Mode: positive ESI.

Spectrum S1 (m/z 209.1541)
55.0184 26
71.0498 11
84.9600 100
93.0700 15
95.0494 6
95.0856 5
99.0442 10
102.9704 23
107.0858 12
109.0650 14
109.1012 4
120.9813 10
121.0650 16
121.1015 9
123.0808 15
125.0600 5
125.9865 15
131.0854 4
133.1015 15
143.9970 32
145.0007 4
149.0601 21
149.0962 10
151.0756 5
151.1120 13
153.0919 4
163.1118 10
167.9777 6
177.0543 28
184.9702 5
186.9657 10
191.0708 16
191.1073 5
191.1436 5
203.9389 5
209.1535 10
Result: Likely formula C13H20O2 ([M+H]+, ion C13H21O2+). Much of the strong signal is not assigned to this ion. Elutes at 8.4 min.

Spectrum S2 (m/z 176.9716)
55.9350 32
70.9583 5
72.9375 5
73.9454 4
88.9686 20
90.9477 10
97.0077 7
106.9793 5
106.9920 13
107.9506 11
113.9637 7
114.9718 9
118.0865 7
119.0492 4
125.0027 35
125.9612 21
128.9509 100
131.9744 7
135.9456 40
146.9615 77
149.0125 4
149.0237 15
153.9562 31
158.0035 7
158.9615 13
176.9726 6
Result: Reads as inorganic or metal-containing ion. Elutes at 8.4 min.

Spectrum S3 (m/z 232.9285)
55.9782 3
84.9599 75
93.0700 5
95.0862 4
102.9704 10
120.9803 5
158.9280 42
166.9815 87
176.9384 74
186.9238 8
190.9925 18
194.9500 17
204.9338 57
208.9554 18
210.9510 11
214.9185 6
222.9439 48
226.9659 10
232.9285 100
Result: Reads as inorganic or metal-containing ion. Elutes at 8.5 min.

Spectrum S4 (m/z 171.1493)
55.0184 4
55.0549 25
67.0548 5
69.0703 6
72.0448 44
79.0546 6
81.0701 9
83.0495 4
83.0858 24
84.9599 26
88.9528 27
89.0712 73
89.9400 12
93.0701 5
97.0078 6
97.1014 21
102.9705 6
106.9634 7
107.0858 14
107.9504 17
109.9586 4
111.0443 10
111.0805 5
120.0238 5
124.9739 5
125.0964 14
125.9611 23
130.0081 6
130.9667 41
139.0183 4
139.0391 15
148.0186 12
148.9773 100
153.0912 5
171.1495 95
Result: Ion formula probably C9H19N2O+. Elutes at 8.5 min.

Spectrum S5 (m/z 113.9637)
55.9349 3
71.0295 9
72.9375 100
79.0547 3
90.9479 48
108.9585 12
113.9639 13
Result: Likely iron adduct ion: FeC2H4NO+. Elutes at 8.5 min.

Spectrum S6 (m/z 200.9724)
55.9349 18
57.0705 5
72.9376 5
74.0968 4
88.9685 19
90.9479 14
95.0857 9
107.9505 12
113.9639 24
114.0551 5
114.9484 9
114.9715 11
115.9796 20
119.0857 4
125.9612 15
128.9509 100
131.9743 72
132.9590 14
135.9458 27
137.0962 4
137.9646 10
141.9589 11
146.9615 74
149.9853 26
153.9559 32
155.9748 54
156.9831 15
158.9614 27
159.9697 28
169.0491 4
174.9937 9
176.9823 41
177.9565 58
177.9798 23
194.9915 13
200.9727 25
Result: Likely iron adduct ion: FeC5H7NO4+. A better scan would help confirm this. Elutes at 8.5 min.

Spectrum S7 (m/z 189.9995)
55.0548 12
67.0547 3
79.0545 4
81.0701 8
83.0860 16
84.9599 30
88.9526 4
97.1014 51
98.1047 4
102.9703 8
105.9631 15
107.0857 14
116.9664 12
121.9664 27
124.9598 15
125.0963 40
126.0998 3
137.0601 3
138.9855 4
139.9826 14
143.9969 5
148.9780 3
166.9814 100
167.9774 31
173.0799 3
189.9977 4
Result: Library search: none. No confident formula. Elutes at 8.5 min.

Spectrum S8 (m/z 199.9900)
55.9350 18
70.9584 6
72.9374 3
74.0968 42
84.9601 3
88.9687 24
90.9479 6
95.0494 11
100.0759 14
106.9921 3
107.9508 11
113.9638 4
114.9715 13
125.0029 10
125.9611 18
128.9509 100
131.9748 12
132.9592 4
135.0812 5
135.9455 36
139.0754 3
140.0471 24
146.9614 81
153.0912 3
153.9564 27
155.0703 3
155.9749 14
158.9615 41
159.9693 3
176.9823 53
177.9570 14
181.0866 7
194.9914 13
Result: Reads as inorganic or metal-containing ion. Elutes at 8.5 min.

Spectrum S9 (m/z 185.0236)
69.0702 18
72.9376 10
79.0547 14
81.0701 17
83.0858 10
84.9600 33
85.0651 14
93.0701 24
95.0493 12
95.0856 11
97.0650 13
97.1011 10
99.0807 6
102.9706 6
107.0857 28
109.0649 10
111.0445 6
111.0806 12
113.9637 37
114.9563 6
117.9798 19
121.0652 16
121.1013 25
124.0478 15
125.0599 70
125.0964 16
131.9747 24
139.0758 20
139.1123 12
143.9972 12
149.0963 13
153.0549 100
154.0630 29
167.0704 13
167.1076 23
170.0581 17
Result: Likely calcium adduct ion: CaC6H8N3Na+. A better scan would help confirm this. Elutes at 8.5 min.

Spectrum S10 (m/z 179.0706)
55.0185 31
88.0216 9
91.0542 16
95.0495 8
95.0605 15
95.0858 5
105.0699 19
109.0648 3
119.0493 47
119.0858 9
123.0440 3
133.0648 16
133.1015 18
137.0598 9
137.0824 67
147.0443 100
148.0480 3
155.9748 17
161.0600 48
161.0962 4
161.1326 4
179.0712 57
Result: [M+H]+ of C10H10O3; probably Coniferyl aldehyde, COc1cc(C=CC=O)ccc1O or a near isomer. Elutes at 8.5 min.
Candidates for C10H10O3 [M+H]+, with the chance of each: Coniferyl aldehyde, COc1cc(C=CC=O)ccc1O 45%; 3-(3-hydroxy-4-methoxyphenyl)prop-2-enal, COc1ccc(C=CC=O)cc1O 7%; other 48%
Assigned peaks: 179.0712: C10H11O3+ precursor; 161.0600: C10H9O2+ loss of H2O; 147.0443: C9H7O2+ loss of CH4O; 137.0598: C8H9O2+ loss of C2H2O; 133.0648: C9H9O+ loss of CH2O2; 119.0493: C8H7O+ loss of C2H4O2; 105.0699: C8H9+ loss of C2H2O3; 95.0858: C7H11+ loss of C3O3; 95.0495: C6H7O+ loss of C4H4O2; 91.0542: C7H7+ loss of C3H4O3; 55.0185: C3H3O+

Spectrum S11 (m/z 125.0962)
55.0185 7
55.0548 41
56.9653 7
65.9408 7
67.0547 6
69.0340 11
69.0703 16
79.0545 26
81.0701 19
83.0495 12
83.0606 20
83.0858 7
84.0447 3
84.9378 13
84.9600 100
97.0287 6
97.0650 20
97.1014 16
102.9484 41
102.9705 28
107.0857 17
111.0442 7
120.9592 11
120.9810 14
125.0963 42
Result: Likely formula C8H12O ([M+H]+, ion C8H13O+). Elutes at 8.5 min.

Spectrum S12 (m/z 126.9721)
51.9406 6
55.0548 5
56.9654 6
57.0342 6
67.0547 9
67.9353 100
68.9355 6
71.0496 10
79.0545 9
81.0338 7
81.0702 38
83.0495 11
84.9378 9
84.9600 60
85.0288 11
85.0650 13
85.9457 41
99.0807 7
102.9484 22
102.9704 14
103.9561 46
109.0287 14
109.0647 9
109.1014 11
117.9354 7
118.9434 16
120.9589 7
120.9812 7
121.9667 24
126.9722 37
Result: Likely chromium adduct ion: CrC2H5NO2+. Elutes at 8.5 min.

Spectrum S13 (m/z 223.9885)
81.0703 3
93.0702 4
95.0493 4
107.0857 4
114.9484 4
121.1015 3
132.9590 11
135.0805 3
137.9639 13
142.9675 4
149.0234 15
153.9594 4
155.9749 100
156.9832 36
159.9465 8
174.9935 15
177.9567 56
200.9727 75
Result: Reads as inorganic or metal-containing ion. Elutes at 8.5 min.

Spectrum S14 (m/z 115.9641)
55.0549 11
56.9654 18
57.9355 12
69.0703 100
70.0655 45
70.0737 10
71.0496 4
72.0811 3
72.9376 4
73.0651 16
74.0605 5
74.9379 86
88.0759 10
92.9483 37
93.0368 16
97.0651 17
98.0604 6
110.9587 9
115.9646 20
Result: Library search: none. No confident formula. Elutes at 8.5 min.

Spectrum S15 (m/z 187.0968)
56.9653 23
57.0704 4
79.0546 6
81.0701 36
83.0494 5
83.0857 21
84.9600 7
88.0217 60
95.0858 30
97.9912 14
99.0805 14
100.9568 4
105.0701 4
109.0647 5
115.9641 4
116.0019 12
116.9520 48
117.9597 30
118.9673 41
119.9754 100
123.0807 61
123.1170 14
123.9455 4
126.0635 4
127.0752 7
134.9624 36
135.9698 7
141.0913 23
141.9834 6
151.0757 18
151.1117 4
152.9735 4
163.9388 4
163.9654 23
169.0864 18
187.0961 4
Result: Likely formula C9H14O4 ([M+H]+, ion C9H15O4+). Much of the strong signal is not assigned to this ion. Elutes at 8.5 min.

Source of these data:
Organism or sample type: Homo sapiens
MS platform: Q Exactive
Preparation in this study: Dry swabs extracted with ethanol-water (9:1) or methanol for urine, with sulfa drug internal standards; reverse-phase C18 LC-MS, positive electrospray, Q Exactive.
Extract: ethanol-water (9:1)
Clinical group: healthy
Material: oral cavity
Method: C18 positive ESI, Q Exactive
Project: Amerindians UrbanizationGradient
Tags: feces, urine, skin, urban
